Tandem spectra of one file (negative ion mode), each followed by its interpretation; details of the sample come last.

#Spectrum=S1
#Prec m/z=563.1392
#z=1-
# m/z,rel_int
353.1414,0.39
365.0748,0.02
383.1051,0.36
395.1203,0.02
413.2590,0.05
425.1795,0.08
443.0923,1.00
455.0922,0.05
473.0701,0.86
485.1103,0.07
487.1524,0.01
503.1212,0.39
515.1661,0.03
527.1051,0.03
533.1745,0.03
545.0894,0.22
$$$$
Composition C26H27O14-; not identified further. This scan alone may not settle the call. RT = 19.9 min Energy setting: 35.
Annotated peaks: m/z 353.1414 C21H21O5- | m/z 473.0701 C22H17O12- loss of C4H10O2 | m/z 485.1103 C24H21O11- loss of C2H6O3 | m/z 503.1212 C24H23O12- loss of C2H4O2

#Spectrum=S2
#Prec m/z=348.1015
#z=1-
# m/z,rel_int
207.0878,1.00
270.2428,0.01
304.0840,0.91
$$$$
Tentative composition C16H18N3O4S-. This scan alone may not settle the call. Much of the strong signal is not assigned to this ion. RT = 18.9 min Energy setting: 35.

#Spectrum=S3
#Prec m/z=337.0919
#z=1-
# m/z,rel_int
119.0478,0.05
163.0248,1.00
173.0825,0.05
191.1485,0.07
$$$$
Tentatively O=C(C=Cc1ccc(O)cc1)OC1CC(O)(C(=O)O)CC(O)C1O or a related isomer (C16H18O8, [M-H]-). This scan alone may not settle the call. RT = 18.7 min Energy setting: 35.
Possible structures for C16H18O8 [M-H]- (probability): O=C(C=Cc1ccc(O)cc1)OC1CC(O)(C(=O)O)CC(O)C1O (0.29) | none of these (0.71)
Annotated peaks: m/z 163.0248 C5H7O6- loss of C11H10O2 | m/z 173.0825 C8H13O4- loss of C8H4O4

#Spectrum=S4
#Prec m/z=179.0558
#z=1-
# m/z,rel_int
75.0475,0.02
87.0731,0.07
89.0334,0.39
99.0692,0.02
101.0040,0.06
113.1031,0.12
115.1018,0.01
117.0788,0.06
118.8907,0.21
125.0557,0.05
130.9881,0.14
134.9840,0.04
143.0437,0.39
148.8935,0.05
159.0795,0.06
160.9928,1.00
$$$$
Tentative composition C6H11O6-. This ion alone may not settle the call. Much of the strong signal is not assigned to this ion. RT = 20.2 min Energy setting: 35.

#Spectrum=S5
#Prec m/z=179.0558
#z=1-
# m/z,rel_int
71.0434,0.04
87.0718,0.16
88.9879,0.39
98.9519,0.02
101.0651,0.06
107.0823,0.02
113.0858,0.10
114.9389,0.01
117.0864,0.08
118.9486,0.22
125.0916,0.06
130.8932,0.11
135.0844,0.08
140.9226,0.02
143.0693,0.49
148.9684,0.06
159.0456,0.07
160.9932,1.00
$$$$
Tentative composition C6H11O6-. This scan alone may not settle the call. Much of the strong signal is not assigned to this ion. RT = 20.7 min Energy setting: 35.

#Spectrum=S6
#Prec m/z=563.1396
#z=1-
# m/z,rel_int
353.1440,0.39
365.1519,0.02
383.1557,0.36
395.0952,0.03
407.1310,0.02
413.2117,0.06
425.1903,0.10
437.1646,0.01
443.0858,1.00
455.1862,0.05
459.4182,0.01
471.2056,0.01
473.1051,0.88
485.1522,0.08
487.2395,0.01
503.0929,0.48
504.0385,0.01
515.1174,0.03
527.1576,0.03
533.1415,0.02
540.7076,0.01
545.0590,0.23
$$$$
Composition C26H27O14-; not identified further. This scan alone may not settle the call. RT = 20.0 min Energy setting: 35.
Annotated peaks: m/z 443.0858 C18H19O13- loss of C8H8O | m/z 473.1051 C23H21O11- loss of C3H6O3

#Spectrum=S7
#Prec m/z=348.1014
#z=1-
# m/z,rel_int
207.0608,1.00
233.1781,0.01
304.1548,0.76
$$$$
Tentatively Ampicillin, CC1(C)SC2C(NC(=O)C(N)c3ccccc3)C(=O)N2C1C(=O)O or a related isomer (C16H19N3O4S, [M-H]-). RT = 18.8 min Energy setting: 35.
Possible structures for C16H19N3O4S [M-H]- (probability): Ampicillin, CC1(C)SC2C(NC(=O)C(N)c3ccccc3)C(=O)N2C1C(=O)O (0.32) | none of these (0.68)
Annotated peaks: m/z 207.0608 C10H11N2OS- loss of C6H7NO3

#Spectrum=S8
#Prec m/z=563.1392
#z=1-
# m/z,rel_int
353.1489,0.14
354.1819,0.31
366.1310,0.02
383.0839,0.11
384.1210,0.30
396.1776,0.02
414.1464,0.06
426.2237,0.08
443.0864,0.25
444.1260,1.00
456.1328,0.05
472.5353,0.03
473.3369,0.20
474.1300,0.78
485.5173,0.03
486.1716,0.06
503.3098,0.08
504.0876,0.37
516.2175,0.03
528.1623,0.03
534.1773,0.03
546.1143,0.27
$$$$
Composition C26H27O14-; not identified further. This scan alone may not settle the call. RT = 19.9 min Energy setting: 35.

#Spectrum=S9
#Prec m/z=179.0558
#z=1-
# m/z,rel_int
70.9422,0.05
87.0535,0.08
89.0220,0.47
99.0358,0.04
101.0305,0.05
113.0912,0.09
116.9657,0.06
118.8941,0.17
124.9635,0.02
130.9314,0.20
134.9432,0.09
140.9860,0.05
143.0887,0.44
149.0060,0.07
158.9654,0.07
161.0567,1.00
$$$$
Tentative composition C6H11O6-. This scan alone may not settle the call. Much of the strong signal is not assigned to this ion. RT = 20.7 min Energy setting: 35.

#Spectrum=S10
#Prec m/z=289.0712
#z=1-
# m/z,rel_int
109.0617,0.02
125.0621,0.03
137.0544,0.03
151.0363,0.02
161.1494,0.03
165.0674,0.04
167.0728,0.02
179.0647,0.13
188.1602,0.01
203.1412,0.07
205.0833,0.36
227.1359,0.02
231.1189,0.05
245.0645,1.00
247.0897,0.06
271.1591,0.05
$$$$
Tentative composition C15H13O6-. This scan alone may not settle the call. Much of the strong signal is not assigned to this ion. RT = 19.1 min Energy setting: 35.

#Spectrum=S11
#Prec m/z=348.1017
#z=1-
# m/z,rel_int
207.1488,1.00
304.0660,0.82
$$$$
Tentative composition C16H18N3O4S-. This scan alone may not settle the call. Much of the strong signal is not assigned to this ion. RT = 19.1 min Energy setting: 35.

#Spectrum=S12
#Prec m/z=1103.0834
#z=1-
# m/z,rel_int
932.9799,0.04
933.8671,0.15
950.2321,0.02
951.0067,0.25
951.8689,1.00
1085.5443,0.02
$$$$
Tentative composition C48H31O31-. This scan alone may not settle the call. Much of the strong signal is not assigned to this ion. RT = 20.7 min Energy setting: 35.

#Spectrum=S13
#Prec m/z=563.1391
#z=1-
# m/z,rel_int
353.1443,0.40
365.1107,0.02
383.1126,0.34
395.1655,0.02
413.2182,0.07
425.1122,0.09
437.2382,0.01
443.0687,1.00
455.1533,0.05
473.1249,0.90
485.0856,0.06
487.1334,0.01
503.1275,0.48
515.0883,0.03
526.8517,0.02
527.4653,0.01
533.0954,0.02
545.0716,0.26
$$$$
Composition C26H27O14-; not identified further. This scan alone may not settle the call. Much of the strong signal is not assigned to this ion. RT = 19.9 min Energy setting: 35.

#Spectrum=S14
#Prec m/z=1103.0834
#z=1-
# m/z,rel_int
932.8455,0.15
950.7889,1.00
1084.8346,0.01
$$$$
Tentative composition C48H31O31-. This scan alone may not settle the call. Much of the strong signal is not assigned to this ion. RT = 20.7 min Energy setting: 35.

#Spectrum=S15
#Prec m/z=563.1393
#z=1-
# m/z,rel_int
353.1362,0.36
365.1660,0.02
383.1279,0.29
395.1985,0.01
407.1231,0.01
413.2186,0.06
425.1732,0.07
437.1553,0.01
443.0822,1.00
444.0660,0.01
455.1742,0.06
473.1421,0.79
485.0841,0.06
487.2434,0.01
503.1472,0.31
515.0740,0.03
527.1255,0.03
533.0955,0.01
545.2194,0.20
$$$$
Composition C26H27O14-; not identified further. This scan alone may not settle the call. RT = 19.8 min Energy setting: 35.
Annotated peaks: m/z 353.1362 C21H21O5- | m/z 383.1279 C25H19O4- loss of CH8O10 | m/z 443.0822 C18H19O13- loss of C8H8O | m/z 473.1421 C24H25O10- loss of C2H2O4

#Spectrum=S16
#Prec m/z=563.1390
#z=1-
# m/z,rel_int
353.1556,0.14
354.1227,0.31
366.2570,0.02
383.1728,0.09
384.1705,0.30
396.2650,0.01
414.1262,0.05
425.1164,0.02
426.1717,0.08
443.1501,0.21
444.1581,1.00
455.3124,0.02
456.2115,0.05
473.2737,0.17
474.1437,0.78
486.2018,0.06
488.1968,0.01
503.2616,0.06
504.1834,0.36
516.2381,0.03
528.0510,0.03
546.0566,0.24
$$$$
Composition C26H27O14-; not identified further. This scan alone may not settle the call. Much of the strong signal is not assigned to this ion. RT = 19.9 min Energy setting: 35.

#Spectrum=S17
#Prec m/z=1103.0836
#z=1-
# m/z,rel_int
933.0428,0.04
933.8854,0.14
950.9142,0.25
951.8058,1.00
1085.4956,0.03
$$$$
Tentative composition C48H31O31-. This scan alone may not settle the call. Much of the strong signal is not assigned to this ion. RT = 20.6 min Energy setting: 35.

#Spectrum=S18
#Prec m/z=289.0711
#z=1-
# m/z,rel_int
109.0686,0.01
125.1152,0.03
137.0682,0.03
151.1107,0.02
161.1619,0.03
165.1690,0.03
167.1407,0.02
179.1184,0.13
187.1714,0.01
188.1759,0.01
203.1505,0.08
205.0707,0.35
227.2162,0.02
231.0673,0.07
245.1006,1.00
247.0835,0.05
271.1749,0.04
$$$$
Tentative composition C15H13O6-. This scan alone may not settle the call. Much of the strong signal is not assigned to this ion. RT = 19.0 min Energy setting: 35.

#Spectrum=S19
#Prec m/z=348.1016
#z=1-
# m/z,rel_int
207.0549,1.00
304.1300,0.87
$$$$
Tentatively Ampicillin, CC1(C)SC2C(NC(=O)C(N)c3ccccc3)C(=O)N2C1C(=O)O or a related isomer (C16H19N3O4S, [M-H]-). RT = 18.8 min Energy setting: 35.
Possible structures for C16H19N3O4S [M-H]- (probability): Ampicillin, CC1(C)SC2C(NC(=O)C(N)c3ccccc3)C(=O)N2C1C(=O)O (0.60) | CC1(C)SC2CN(NC(=O)Cc3ccccc3)C(=O)N2C1C(=O)O (0.07) | Penicillin T, CC1(C)SC2C(NC(=O)Cc3ccc(N)cc3)C(=O)N2C1C(=O)O (0.07) | cephradine, CC1=C(C(=O)O)N2C(=O)C(NC(=O)C(N)C3=CCC=CC3)C2SC1 (0.05) | none of these (0.21)
Annotated peaks: m/z 207.0549 C13H7N2O- loss of C3H11NO3S | m/z 304.1300 C15H18N3O4- loss of CS

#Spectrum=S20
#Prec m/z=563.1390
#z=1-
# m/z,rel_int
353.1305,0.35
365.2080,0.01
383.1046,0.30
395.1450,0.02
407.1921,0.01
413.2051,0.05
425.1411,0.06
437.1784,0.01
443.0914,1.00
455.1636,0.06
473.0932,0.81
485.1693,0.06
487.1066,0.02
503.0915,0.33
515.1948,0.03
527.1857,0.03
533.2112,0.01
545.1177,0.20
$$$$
Composition C26H27O14-; not identified further. This scan alone may not settle the call. Much of the strong signal is not assigned to this ion. RT = 19.9 min Energy setting: 35.

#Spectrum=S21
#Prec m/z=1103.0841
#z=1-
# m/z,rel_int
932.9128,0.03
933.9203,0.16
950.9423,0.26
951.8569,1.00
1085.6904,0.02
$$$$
Tentative composition C48H31O31-. This scan alone may not settle the call. Much of the strong signal is not assigned to this ion. RT = 20.7 min Energy setting: 35.

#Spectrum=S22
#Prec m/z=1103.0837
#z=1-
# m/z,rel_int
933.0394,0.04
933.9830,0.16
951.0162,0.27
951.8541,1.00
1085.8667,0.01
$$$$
Tentative composition C48H31O31-. This scan alone may not settle the call. Much of the strong signal is not assigned to this ion. RT = 20.5 min Energy setting: 35.

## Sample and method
Listed for the study as a whole: Jatropha curcas, blank sample
Instrument: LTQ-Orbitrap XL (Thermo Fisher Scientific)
Run details: isolate: KDRI2022_SE15_JC0002; tissue: fruit; organism: Jatropha curcas; dev stage: stage 2
Data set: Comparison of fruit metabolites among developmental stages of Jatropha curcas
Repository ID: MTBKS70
